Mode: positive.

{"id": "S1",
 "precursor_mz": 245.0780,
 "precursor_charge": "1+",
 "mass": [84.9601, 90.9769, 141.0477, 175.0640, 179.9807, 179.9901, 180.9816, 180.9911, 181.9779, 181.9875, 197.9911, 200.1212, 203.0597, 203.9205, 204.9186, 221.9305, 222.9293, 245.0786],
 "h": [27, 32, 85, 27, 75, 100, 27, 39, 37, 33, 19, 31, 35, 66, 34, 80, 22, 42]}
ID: No formula scored well. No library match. Retention time: 3.4 min.

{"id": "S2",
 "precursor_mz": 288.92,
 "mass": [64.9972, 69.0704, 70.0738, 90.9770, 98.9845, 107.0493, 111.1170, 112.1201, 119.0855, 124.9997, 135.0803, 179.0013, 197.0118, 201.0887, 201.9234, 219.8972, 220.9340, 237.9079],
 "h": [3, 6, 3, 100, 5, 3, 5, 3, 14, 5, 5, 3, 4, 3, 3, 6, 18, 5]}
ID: No formula scored well. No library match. Retention time: 3.4 min.

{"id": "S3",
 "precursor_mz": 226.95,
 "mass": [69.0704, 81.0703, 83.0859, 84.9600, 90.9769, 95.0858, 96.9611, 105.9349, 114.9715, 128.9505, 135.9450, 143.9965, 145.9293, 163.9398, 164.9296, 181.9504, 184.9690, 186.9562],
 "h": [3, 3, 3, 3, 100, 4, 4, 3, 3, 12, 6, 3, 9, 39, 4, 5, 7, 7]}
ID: Likely inorganic or metal-containing ion. (p = 0.65). Retention time: 3.4 min.

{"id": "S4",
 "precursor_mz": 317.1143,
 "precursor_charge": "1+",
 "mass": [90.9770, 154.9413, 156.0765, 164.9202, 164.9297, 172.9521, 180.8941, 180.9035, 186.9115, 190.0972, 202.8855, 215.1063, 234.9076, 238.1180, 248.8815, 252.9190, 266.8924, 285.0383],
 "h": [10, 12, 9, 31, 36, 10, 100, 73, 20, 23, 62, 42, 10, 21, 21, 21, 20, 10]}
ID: No formula scored well. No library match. Retention time: 3.4 min.

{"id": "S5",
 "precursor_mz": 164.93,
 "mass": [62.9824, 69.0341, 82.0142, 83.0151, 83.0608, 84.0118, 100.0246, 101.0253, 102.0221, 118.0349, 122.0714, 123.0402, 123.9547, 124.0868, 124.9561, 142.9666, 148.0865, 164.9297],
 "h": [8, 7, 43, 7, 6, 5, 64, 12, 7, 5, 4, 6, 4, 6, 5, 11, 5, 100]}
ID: No formula scored well. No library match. Retention time: 3.4 min.

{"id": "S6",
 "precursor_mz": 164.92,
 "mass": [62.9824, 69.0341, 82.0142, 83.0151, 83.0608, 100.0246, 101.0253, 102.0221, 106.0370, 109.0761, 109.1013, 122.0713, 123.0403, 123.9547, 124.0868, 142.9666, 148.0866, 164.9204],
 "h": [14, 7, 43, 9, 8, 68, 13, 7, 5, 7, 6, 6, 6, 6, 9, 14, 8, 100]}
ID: No formula scored well. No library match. Retention time: 3.4 min.

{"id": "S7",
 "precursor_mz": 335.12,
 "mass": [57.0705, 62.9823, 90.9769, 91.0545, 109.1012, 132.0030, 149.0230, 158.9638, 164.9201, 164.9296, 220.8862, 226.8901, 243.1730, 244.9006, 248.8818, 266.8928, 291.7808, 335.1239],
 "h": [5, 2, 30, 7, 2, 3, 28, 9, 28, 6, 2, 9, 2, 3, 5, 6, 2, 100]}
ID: Fragments with one fitting formula: 109.1012 C8H13+, 91.0545 C7H7+. No formula scored well. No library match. Retention time: 3.4 min.

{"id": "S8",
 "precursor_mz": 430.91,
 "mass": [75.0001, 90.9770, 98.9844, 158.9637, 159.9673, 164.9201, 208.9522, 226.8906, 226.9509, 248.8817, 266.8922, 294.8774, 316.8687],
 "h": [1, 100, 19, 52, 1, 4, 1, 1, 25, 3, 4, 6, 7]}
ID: Likely inorganic or metal-containing ion. (p = 0.80). Retention time: 3.5 min.

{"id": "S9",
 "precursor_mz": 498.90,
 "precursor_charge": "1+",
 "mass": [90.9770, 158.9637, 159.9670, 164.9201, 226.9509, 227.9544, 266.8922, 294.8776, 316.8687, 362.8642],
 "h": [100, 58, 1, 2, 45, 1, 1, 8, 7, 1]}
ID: Likely inorganic or metal-containing ion. (p = 0.80). Retention time: 3.5 min.

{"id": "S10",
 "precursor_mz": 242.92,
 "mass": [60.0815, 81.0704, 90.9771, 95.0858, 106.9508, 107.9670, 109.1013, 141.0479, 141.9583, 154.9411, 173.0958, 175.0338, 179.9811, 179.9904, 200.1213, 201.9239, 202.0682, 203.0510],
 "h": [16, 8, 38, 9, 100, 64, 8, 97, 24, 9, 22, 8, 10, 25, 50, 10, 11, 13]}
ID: No formula scored well. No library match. Retention time: 3.5 min.

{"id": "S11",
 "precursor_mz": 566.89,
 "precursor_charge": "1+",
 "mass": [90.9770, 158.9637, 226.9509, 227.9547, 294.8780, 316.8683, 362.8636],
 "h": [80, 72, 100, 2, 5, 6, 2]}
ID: Likely inorganic or metal-containing ion. (p = 0.80). Retention time: 3.5 min.

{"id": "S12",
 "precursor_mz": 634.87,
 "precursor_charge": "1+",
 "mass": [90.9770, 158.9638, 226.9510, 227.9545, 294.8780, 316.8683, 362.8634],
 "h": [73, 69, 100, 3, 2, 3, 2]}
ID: Likely inorganic or metal-containing ion. (p = 0.80). Retention time: 3.5 min.

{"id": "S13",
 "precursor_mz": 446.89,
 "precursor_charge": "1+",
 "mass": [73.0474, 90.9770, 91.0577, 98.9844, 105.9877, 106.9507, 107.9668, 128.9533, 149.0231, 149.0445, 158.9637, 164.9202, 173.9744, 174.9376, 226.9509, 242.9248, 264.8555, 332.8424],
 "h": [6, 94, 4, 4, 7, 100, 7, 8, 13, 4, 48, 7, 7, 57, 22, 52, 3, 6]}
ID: Likely inorganic or metal-containing ion. (p = 0.80). Retention time: 3.5 min.

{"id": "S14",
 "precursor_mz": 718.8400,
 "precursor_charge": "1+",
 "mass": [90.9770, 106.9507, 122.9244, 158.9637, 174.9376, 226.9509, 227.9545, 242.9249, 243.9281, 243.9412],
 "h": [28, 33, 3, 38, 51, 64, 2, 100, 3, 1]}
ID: Reads as salt cluster ion (C10H10O20Na10K+). (p = 0.83). Retention time: 3.5 min.

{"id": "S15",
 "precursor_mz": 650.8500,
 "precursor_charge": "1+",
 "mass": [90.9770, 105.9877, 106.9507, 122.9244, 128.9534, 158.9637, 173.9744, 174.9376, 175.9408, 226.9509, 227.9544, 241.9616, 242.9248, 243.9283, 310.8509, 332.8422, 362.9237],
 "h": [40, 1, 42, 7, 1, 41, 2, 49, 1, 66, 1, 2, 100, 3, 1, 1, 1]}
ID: Likely inorganic or metal-containing ion. (p = 0.80). Retention time: 3.5 min.

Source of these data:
Organism or sample type: Aspergillus wentii
Acquired on: Q Exactive
Study: FAC-MS A terreus
Tags: FAC-MS
